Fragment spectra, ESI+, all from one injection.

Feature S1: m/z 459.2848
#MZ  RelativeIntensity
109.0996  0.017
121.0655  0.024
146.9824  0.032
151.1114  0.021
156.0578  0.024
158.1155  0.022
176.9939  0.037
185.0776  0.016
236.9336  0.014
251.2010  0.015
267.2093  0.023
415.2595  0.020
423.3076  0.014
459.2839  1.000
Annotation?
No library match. No confident formula. Precursor loses HCl to 423.3076. Retention 231 s.

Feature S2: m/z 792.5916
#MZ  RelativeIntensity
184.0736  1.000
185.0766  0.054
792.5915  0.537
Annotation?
Probably PC O-38:6, C46H82NO7P, as [M+H]+. (p = 0.87). Retention 303 s.
Fragment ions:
- m/z 792.5915 C46H83NO7P+ (precursor)
- m/z 184.0736 C5H15NO4P+

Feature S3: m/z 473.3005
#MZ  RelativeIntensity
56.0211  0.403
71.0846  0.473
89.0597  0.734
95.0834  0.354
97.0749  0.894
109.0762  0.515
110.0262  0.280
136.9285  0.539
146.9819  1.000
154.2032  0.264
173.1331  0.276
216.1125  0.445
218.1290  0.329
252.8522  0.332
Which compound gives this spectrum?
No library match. No confident formula. Low-mass fragments fit 173.1331 C13H17+, 109.0762 C6H9N2+, 89.0597 C4H9O2+, 71.0846 C5H11+. Commonly read as 89.0597 (polyethylene glycol unit), though other structures fit. Retention 281 s.

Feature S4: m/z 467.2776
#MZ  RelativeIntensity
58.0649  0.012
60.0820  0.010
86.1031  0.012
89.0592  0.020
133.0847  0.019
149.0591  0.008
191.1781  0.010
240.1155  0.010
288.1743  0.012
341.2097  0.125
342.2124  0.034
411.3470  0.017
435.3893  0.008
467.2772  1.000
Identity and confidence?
Tentatively Acetildenafil, CCCc1nn(C)c2c(=O)nc(-c3cc(C(=O)CN4CCN(CC)CC4)ccc3OCC)[nH]c12 (C25H34N6O3, [M+H]+). This scan alone may not settle the call. (p = 0.66). Retention 347 s.
Structure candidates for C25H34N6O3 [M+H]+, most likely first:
- Acetildenafil, CCCc1nn(C)c2c(=O)nc(-c3cc(C(=O)CN4CCN(CC)CC4)ccc3OCC)[nH]c12 (66%)
- not listed (34%)
Fragment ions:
- m/z 467.2772 C25H35N6O3+ (precursor)
- m/z 288.1743 C21H22N+
- m/z 191.1781 C14H23+
- m/z 149.0591 C9H9O2+
- m/z 58.0649 C3H8N+

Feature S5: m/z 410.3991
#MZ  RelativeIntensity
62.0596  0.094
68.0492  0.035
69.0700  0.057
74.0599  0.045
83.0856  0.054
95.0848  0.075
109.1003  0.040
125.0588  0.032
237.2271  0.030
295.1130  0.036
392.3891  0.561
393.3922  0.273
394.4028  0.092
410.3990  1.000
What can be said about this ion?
Likely formula C26H51NO2 ([M+H]+, ion C26H52NO2+). (p = 0.83). Retention 340 s.
Fragment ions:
- m/z 410.3990 C26H52NO2+ (precursor)
- m/z 392.3891 C26H50NO+ (H2O lost)
- m/z 125.0588 C7H9O2+
- m/z 109.1003 C8H13+
- m/z 95.0848 C7H11+
- m/z 83.0856 C6H11+
- m/z 74.0599 C3H8NO+
- m/z 69.0700 C5H9+
- m/z 68.0492 C4H6N+
- m/z 62.0596 C2H8NO+

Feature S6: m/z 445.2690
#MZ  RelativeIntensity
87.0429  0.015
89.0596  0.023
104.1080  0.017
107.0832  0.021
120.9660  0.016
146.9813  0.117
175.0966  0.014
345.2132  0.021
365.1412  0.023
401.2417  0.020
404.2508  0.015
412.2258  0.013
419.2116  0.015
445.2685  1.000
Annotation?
Ion formula probably C21H43NaO6P+. (p = 0.58). Retention 156 s.
Structure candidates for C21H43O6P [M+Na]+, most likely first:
- 1-O-octadecylglycerone 3-phosphate, CCCCCCCCCCCCCCCCCCOCC(=O)COP(=O)(O)O (44%)
- not listed (56%)
Fragment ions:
- m/z 445.2685 C21H43NaO6P+ (precursor)
- m/z 401.2417 C19H39NaO5P+ (C2H4O lost)
- m/z 146.9813 C2H5NaO4P+
- m/z 87.0429 C4H7O2+

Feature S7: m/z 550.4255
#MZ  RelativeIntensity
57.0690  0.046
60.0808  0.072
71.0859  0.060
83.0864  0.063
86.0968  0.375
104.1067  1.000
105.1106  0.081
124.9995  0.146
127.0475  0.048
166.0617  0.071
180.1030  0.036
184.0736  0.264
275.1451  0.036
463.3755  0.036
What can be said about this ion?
Probably LPC O-21:1, C29H60NO6P, as [M+H]+. (p = 0.76). Retention 369 s.
Fragment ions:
- m/z 184.0736 C5H15NO4P+
- m/z 166.0617 C5H13NO3P+
- m/z 124.9995 C2H6O4P+
- m/z 104.1067 C5H14NO+
- m/z 86.0968 C5H12N+
- m/z 83.0864 C6H11+
- m/z 71.0859 C5H11+
- m/z 60.0808 C3H10N+
- m/z 57.0690 C4H9+

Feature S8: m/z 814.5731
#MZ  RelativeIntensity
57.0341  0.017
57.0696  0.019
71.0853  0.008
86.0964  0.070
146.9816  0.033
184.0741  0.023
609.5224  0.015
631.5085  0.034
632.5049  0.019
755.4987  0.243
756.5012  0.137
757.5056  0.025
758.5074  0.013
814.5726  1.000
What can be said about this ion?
Probably PC O-38:6, C46H82NO7P, as [M+Na]+. (p = 0.78). Retention 353 s.
Fragment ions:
- m/z 814.5726 C46H82NNaO7P+ (precursor)
- m/z 756.5012 C43H74NaO7P+•
- m/z 755.4987 C43H73NaO7P+ (C3H9N lost)
- m/z 146.9816 C2H5NaO4P+
- m/z 86.0964 C5H12N+
- m/z 57.0696 C4H9+
- m/z 57.0341 C3H5O+

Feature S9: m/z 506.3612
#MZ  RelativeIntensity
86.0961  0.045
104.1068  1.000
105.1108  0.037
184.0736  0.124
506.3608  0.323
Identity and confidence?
Probably LPC O-18:2, C26H52NO6P, as [M+H]+. (p = 0.77). Retention 129 s.
Fragment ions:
- m/z 506.3608 C26H53NO6P+ (precursor)
- m/z 184.0736 C5H15NO4P+
- m/z 104.1068 C5H14NO+
- m/z 86.0961 C5H12N+

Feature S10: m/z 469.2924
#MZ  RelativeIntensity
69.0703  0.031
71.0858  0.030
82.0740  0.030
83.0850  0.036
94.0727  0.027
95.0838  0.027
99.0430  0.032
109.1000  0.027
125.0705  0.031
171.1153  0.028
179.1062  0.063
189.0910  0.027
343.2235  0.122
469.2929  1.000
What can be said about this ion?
Likely formula C27H42O5 ([M+Na]+, ion C27H42NaO5+). This scan alone may not settle the call. (p = 0.79). Retention 375 s.
Fragment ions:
- m/z 469.2929 C27H42NaO5+ (precursor)
- m/z 343.2235 C20H32NaO3+
- m/z 189.0910 C12H13O2+
- m/z 179.1062 C11H15O2+
- m/z 109.1000 C8H13+
- m/z 99.0430 C5H7O2+
- m/z 83.0850 C6H11+
- m/z 71.0858 C5H11+
- m/z 69.0703 C5H9+

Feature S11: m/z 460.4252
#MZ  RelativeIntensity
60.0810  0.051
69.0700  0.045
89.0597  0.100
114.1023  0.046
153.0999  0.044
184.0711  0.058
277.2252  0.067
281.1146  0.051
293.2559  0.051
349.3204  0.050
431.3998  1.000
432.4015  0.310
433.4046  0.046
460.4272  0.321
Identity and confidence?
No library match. No confident formula. Low-mass fragments fit 89.0597 C4H9O2+, 60.0810 C3H10N+. Retention 285 s.

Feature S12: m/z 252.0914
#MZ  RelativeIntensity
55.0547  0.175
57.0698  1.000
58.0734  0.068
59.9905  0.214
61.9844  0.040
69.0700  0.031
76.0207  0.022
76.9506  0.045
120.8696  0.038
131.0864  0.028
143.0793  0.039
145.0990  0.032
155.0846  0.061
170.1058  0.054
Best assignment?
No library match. No confident formula. Low-mass fragments fit 57.0698 C4H9+, 55.0547 C4H7+. Retention 319 s.

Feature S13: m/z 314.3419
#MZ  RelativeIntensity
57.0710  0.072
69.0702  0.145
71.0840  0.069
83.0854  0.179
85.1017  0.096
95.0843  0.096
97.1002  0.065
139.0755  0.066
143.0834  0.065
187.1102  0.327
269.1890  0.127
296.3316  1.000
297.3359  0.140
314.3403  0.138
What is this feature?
Likely formula C20H43NO ([M+H]+, ion C20H44NO+). (p = 0.85). Retention 226 s.
Structure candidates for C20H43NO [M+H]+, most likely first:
- Paecilaminol, CCC(C)CC(C)CCCCCCCCCCC(O)C(C)N (8%)
- 1-amino-4-heptyltridecan-2-ol, CCCCCCCCCC(CCCCCCC)CC(O)CN (4%)
- not listed (88%)
Fragment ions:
- m/z 314.3403 C20H44NO+ (precursor)
- m/z 296.3316 C20H42N+ (H2O lost)
- m/z 97.1002 C7H13+
- m/z 85.1017 C6H13+
- m/z 83.0854 C6H11+
- m/z 69.0702 C5H9+

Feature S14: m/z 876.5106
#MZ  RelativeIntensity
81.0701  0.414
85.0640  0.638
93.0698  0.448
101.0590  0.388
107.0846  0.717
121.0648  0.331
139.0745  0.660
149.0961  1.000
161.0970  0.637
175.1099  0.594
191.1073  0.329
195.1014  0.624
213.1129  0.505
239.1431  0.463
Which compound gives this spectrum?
Likely formula C47H70O14 ([M+NH4]+, ion C47H74NO14+). This scan alone may not settle the call. (p = 0.73). Retention 162 s.
Structure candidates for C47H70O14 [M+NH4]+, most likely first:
- pectenotoxin 2, CC1=CC(C)CC2(C)CCC(O2)C23CCC(C)(CC(O2)C2OC(C)(CC2=O)C(O)C2CCC4(CCCC(O4)C(C)C(=O)OC4CC(C5(O)OCCC(C)C5O)OC4C=C1)O2)O3 (25%)
- not listed (75%)
Fragment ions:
- m/z 239.1431 C17H19O+
- m/z 213.1129 C11H17O4+
- m/z 195.1014 C11H15O3+
- m/z 191.1073 C12H15O2+
- m/z 149.0961 C10H13O+
- m/z 139.0745 C8H11O2+
- m/z 121.0648 C8H9O+
- m/z 107.0846 C8H11+
- m/z 101.0590 C5H9O2+
- m/z 93.0698 C7H9+
- m/z 85.0640 C5H9O+
- m/z 81.0701 C6H9+

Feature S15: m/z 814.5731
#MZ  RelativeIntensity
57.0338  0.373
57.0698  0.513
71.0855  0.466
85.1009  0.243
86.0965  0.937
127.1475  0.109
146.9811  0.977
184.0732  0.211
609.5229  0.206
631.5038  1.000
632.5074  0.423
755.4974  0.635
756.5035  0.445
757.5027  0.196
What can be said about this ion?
Likely formula C46H82NO7P ([M+Na]+, ion C46H82NNaO7P+). Class: Glycerophospholipids. (p = 0.87). Retention 271 s.
Fragment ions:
- m/z 756.5035 C43H74NaO7P+•
- m/z 755.4974 C43H73NaO7P+ (C3H9N lost)
- m/z 146.9811 C2H5NaO4P+
- m/z 127.1475 C9H19+
- m/z 86.0965 C5H12N+
- m/z 85.1009 C6H13+
- m/z 71.0855 C5H11+
- m/z 57.0698 C4H9+
- m/z 57.0338 C3H5O+

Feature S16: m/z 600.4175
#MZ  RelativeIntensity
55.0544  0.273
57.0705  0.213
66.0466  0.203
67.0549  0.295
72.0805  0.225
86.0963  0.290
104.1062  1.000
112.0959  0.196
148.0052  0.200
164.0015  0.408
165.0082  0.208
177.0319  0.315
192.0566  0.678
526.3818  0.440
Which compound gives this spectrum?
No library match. No confident formula. Low-mass fragments fit 104.1062 C5H14NO+, 86.0963 C5H12N+, 72.0805 C4H10N+, 67.0549 C5H7+, 57.0705 C4H9+, 55.0544 C4H7+. Commonly read as 104.1062 (choline), though other structures fit. Retention 360 s.

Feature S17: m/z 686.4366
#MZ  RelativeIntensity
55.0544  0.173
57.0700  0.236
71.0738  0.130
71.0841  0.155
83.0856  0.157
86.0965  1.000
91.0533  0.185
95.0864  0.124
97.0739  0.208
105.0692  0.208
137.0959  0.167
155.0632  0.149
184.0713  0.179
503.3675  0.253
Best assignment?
Tentatively the lipid PC 26:1;O (C34H66NO9P, [M+Na]+). This scan alone may not settle the call. (p = 0.59). Retention 298 s.
Fragment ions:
- m/z 503.3675 C29H52NaO5+
- m/z 137.0959 C9H13O+
- m/z 105.0692 C8H9+
- m/z 91.0533 C7H7+
- m/z 86.0965 C5H12N+
- m/z 83.0856 C6H11+
- m/z 57.0700 C4H9+
- m/z 55.0544 C4H7+

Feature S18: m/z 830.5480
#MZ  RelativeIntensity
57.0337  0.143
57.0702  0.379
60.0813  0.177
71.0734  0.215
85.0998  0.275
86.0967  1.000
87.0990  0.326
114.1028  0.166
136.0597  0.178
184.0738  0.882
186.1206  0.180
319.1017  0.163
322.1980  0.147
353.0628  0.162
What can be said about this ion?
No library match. No confident formula. Low-mass fragments fit 86.0967 C5H12N+, 60.0813 C3H10N+, 57.0702 C4H9+, 57.0337 C3H5O+. Retention 350 s.

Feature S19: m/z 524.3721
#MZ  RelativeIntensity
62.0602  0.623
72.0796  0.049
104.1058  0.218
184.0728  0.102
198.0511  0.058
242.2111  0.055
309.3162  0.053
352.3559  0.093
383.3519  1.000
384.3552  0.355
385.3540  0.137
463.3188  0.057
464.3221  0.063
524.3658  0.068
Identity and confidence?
Ion formula probably C26H55NO7P+. This scan alone may not settle the call. (p = 0.86). Retention 365 s.
Fragment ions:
- m/z 524.3658 C26H55NO7P+ (precursor)
- m/z 463.3188 C24H48O6P+ (C2H7NO lost)
- m/z 383.3519 C24H47O3+
- m/z 352.3559 C23H46NO+
- m/z 309.3162 C21H41O+
- m/z 242.2111 C14H28NO2+
- m/z 198.0511 C5H13NO5P+
- m/z 184.0728 C5H15NO4P+
- m/z 62.0602 C2H8NO+

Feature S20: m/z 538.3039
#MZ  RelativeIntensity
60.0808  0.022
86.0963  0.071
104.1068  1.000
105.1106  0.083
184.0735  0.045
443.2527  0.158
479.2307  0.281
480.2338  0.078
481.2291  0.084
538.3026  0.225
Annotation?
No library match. No confident formula. Precursor loses C3H9N to 479.2307. Low-mass fragments fit 104.1068 C5H14NO+, 86.0963 C5H12N+. Commonly read as 104.1068 (choline), though other structures fit. Retention 192 s.

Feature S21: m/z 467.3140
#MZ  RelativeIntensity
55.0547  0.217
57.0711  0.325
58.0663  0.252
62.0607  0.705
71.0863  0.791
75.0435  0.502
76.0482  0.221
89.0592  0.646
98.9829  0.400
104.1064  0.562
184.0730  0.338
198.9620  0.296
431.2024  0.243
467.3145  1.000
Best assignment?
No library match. No confident formula. Low-mass fragments fit 104.1064 C5H14NO+, 89.0592 C4H9O2+, 75.0435 C3H7O2+, 71.0863 C5H11+, 62.0607 C2H8NO+, 55.0547 C4H7+. Commonly read as 104.1064 (choline), 89.0592 (polyethylene glycol unit), though other structures fit. Retention 266 s.

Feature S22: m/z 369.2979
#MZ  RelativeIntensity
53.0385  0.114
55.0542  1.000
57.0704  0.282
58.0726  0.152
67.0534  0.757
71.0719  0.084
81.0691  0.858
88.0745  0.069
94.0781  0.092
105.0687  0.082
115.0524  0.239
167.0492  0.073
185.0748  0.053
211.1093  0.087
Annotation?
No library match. Ranked ion formulas (unconfirmed): C22H41O4+ (56% of fragment height). Low-mass fragments fit 81.0691 C6H9+, 67.0534 C5H7+, 57.0704 C4H9+, 55.0542 C4H7+, 53.0385 C4H5+. Retention 364 s.

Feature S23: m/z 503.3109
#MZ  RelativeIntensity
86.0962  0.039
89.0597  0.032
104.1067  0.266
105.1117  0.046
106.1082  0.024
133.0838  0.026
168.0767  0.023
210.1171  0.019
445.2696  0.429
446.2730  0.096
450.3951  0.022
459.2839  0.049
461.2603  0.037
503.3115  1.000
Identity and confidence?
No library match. No confident formula. Low-mass fragments fit 104.1067 C5H14NO+, 89.0597 C4H9O2+, 86.0962 C5H12N+. Commonly read as 104.1067 (choline), though other structures fit. Retention 242 s.

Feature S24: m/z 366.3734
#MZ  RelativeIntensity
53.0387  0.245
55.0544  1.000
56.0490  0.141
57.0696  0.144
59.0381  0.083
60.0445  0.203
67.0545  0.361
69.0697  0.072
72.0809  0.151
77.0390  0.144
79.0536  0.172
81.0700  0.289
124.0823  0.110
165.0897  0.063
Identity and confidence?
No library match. Ranked ion formulas (unconfirmed): C24H48NO+ (76% of fragment height). The first would be C24H47NO as [M+H]+. If C24H48NO+: fragment formulas: 81.0700 C6H9+, 79.0536 C6H7+, 77.0390 C6H5+, 72.0809 C4H10N+, 69.0697 C5H9+, 67.0545 C5H7+, 60.0445 C2H6NO+, 57.0696 C4H9+, 56.0490 C3H6N+, 55.0544 C4H7+, 53.0387 C4H5+. Retention 345 s.

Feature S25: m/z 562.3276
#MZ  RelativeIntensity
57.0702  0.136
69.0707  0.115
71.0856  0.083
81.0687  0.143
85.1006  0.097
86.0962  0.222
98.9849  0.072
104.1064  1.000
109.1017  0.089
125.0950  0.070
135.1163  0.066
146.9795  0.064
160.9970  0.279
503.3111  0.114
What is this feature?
Tentatively the lipid LPC 18:0 (C26H54NO7P, [M+K]+). This ion alone may not settle the call. (p = 0.61). Retention 257 s.
Fragment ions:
- m/z 135.1163 C10H15+
- m/z 125.0950 C8H13O+
- m/z 109.1017 C8H13+
- m/z 104.1064 C5H14NO+
- m/z 86.0962 C5H12N+
- m/z 85.1006 C6H13+
- m/z 71.0856 C5H11+
- m/z 69.0707 C5H9+
- m/z 57.0702 C4H9+

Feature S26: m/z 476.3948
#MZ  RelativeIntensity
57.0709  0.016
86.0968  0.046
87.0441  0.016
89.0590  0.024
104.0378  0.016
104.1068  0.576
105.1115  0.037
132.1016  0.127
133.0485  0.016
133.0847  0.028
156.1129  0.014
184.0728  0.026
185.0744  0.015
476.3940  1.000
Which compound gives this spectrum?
Ion formula probably C26H54NO6+. This scan alone may not settle the call. (p = 0.75). Retention 195 s.
Fragment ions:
- m/z 476.3940 C26H54NO6+ (precursor)
- m/z 132.1016 C6H14NO2+
- m/z 104.1068 C5H14NO+
- m/z 86.0968 C5H12N+

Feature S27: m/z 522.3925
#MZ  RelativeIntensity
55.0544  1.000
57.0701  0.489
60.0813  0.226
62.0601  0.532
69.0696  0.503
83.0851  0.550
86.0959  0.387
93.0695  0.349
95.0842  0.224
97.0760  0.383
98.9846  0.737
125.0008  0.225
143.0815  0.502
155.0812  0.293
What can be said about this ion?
Tentatively the lipid LPE O-22:1 (C27H56NO6P, [M+H]+). This scan alone may not settle the call. (p = 0.52). Retention 373 s.
Fragment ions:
- m/z 98.9846 H4O4P+
- m/z 93.0695 C7H9+
- m/z 86.0959 C5H12N+
- m/z 83.0851 C6H11+
- m/z 69.0696 C5H9+
- m/z 62.0601 C2H8NO+
- m/z 60.0813 C3H10N+
- m/z 57.0701 C4H9+
- m/z 55.0544 C4H7+

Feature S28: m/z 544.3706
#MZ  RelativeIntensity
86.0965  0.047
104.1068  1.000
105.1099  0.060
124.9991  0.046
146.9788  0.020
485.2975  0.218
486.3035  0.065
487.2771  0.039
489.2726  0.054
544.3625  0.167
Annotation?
Probably LPC O-19:1, C27H56NO6P, as [M+Na]+. This ion alone may not settle the call. (p = 0.79). Retention 273 s.
Fragment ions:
- m/z 485.2975 C24H47NaO6P+ (C3H9N lost)
- m/z 104.1068 C5H14NO+
- m/z 86.0965 C5H12N+

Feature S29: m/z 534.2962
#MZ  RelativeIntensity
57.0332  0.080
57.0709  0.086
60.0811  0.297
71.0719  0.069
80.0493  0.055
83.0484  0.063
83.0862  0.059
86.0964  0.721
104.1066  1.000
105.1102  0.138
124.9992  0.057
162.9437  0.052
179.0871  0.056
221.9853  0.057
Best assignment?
Likely formula C24H50NO7P ([M+K]+, ion C24H50KNO7P+). Class: Glycerophospholipids. This ion alone may not settle the call. (p = 0.88). Retention 144 s.
Fragment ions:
- m/z 104.1066 C5H14NO+
- m/z 86.0964 C5H12N+
- m/z 83.0862 C6H11+
- m/z 83.0484 C5H7O+
- m/z 80.0493 C5H6N+
- m/z 60.0811 C3H10N+
- m/z 57.0332 C3H5O+

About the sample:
Organism or sample type: Tunicata
Instrument: 6545 Q-TOF LC/MS
Preparation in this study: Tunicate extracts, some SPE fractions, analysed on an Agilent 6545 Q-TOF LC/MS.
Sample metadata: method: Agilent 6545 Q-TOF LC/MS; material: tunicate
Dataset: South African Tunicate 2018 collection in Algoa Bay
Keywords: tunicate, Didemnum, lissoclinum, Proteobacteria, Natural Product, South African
